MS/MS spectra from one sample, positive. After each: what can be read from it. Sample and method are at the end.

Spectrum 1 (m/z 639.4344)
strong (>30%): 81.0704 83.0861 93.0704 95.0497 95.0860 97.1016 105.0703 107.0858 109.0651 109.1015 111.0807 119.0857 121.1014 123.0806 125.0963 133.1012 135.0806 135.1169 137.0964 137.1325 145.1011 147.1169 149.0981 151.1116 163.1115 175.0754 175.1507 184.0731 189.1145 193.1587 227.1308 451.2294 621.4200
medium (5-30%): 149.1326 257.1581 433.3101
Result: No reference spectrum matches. Ranked ion formulas (unconfirmed): C31H64N2O9P+ (100% of fragment height); C38H59N2O6+ (100% of fragment height). By mass alone: 163.1115 C11H15O+, 151.1116 C10H15O+, 149.1326 C11H17+, 147.1169 C11H15+, 145.1011 C11H13+, 137.1325 C10H17+, 137.0964 C9H13O+, 135.1169 C10H15+, 133.1012 C10H13+, 119.0857 C9H11+, 111.0807 C7H11O+, 109.1015 C8H13+, 109.0651 C7H9O+, 107.0858 C8H11+, 105.0703 C8H9+, 97.1016 C7H13+, 95.0860 C7H11+, 95.0497 C6H7O+, 93.0704 C7H9+, 83.0861 C6H11+, 81.0704 C6H9+. RT = 5.2 min

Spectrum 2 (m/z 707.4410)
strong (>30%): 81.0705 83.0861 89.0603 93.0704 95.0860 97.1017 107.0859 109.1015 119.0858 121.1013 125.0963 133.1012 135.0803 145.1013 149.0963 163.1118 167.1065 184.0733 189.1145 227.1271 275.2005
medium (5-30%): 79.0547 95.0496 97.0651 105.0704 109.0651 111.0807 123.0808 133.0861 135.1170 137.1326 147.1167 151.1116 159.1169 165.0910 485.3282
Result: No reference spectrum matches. No formula scored well. By mass alone: 163.1118 C11H15O+, 159.1169 C12H15+, 151.1116 C10H15O+, 149.0963 C10H13O+, 147.1167 C11H15+, 145.1013 C11H13+, 137.1326 C10H17+, 135.1170 C10H15+, 133.1012 C10H13+, 133.0861 C6H13O3+, 119.0858 C9H11+, 111.0807 C7H11O+, 109.1015 C8H13+, 109.0651 C7H9O+, 107.0859 C8H11+, 105.0704 C8H9+, 97.1017 C7H13+, 97.0651 C6H9O+, 95.0860 C7H11+, 95.0496 C6H7O+, 93.0704 C7H9+, 89.0603 C4H9O2+, 83.0861 C6H11+, 81.0705 C6H9+, 79.0547 C6H7+. Often a marker: 133.0861 (polyethylene glycol unit), 89.0603 (polyethylene glycol unit); isomers are possible. RT = 5.2 min

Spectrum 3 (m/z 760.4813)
strong (>30%): 97.1016 [C7H13+] 125.0962 189.1120 [C9H17O4+] 227.1275 [C12H19O4+]
medium (5-30%): 79.0548 [C6H7+] 81.0705 [C6H9+] 83.0861 [C6H11+] 93.0703 [C7H9+] 95.0505 95.0859 [C7H11+] 107.0859 [C8H11+] 109.1015 [C8H13+] 111.0808 [C7H11O+] 119.0856 [C9H11+] 121.1028 123.0805 133.1012 [C10H13+] 135.0803 137.0961 [C9H13O+] 149.0962 [C10H13O+] 151.1119 [C10H15O+] 153.0910 [C9H13O2+] 163.1115 [C11H15O+] 171.1018 [C9H15O3+] 193.1221 [C12H17O2+] 228.1347 245.1422 [C15H19NO2+•] 275.2002 [C18H27O2+] 293.2109 [C18H29O3+] 397.2219 [C21H33O7+] 399.2377 [C21H35O7+] 415.2321 [C21H35O8+] 416.2358 519.3331 537.3450 569.3328 [C30H49O10+]
Result: Ion C39H70NO13+, likely [M+NH4]+ of C39H66O13; structure open. Estimated probability 0.87. RT = 5.2 min

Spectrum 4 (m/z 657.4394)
strong (>30%): 81.0704 [C6H9+] 83.0861 [C6H11+] 93.0704 [C7H9+] 95.0859 [C7H11+] 97.1017 [C7H13+] 101.0601 [C5H9O2+] 105.0703 [C8H9+] 107.0859 [C8H11+] 109.0650 [C7H9O+] 109.1015 [C8H13+] 111.0820 119.0857 [C9H11+] 121.1013 123.0805 125.0961 133.1030 135.0804 135.1185 137.1324 [C10H17+] 145.1011 [C11H13+] 147.1168 [C11H15+] 149.0980 151.1117 [C10H15O+] 155.1430 [C10H19O+] 159.1189 161.0960 [C11H13O+] 163.1118 [C11H15O+] 189.1145 227.1308 255.1383 [C17H19O2+] 259.1694 [C17H23O2+] 451.3212 469.3349
medium (5-30%): 97.0651 [C6H9O+] 99.0445 [C5H7O2+] 153.0910 [C9H13O2+]
Result: Ion formula probably C32H65O13+. A better scan would help confirm this. Estimated probability 0.64. RT = 5.2 min.
Ranked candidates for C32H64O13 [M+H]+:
  0.38 CCCCCCCCCC(=O)OCCOCCOCCOCCOCCOCCOCCOCCOCCOCCOCCO
  0.62 none of these

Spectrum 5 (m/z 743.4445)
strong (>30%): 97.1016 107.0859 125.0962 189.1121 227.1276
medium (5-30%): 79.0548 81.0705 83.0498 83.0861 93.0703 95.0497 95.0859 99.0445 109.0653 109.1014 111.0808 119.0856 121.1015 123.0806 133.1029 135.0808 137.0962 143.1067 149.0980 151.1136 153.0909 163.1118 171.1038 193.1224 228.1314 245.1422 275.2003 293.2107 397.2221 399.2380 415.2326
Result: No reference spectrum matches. No formula scored well. By mass alone: 163.1118 C11H15O+, 143.1067 C8H15O2+, 137.0962 C9H13O+, 119.0856 C9H11+, 111.0808 C7H11O+, 109.1014 C8H13+, 109.0653 C7H9O+, 107.0859 C8H11+, 99.0445 C5H7O2+, 97.1016 C7H13+, 95.0859 C7H11+, 95.0497 C6H7O+, 93.0703 C7H9+, 83.0861 C6H11+, 83.0498 C5H7O+, 81.0705 C6H9+, 79.0548 C6H7+. RT = 5.2 min

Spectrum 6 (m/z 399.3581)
strong (>30%): 296.2946 [C19H38NO+]
medium (5-30%): 109.1015 [C8H13+] 297.2978
weak (<5%): 81.0704 83.0861 95.0860 97.1016 125.0962 189.1119
Result: [M+H]+ of C23H46N2O3; probably pendecamaine, CCCCCCCCCCCCCCCC(=O)NCCC[N+](C)(C)CC(=O)[O-] or a near isomer. Likely class: Carboxylic acids and derivatives. Estimated probability 0.79. RT = 5.2 min.
Ranked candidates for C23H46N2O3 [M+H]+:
  0.79 pendecamaine, CCCCCCCCCCCCCCCC(=O)NCCC[N+](C)(C)CC(=O)[O-]
  0.21 none of these

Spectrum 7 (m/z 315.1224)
strong (>30%): 149.0596 [C9H9O2+]
medium (5-30%): 105.0338 [C7H5O+] 150.0629
Result: [M+H]+ of C18H18O5; probably Diethylene glycol dibenzoate, O=C(OCCOCCOC(=O)c1ccccc1)c1ccccc1 or a near isomer. Estimated probability 0.89. RT = 5.2 min.
Ranked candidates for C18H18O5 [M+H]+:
  0.42 Diethylene glycol dibenzoate, O=C(OCCOCCOC(=O)c1ccccc1)c1ccccc1
  0.58 none of these

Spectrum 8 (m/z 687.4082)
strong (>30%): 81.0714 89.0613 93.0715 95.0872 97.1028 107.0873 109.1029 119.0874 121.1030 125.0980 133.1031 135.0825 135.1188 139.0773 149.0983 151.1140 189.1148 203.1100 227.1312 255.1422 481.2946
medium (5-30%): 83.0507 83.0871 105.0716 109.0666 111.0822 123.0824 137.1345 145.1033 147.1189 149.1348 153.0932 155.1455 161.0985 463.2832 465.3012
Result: Ion formula probably C35H55N6O8+. This spectrum alone may not be enough to confirm it. Much of the strong signal is not assigned to this ion. RT = 5.2 min

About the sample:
Listed for the study as a whole: Homo sapiens, environmental samples
MS platform: Orbitrap (Q-Exactive)
Preparation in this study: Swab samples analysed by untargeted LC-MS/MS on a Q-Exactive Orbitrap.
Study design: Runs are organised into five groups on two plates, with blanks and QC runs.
Material: swab
Repository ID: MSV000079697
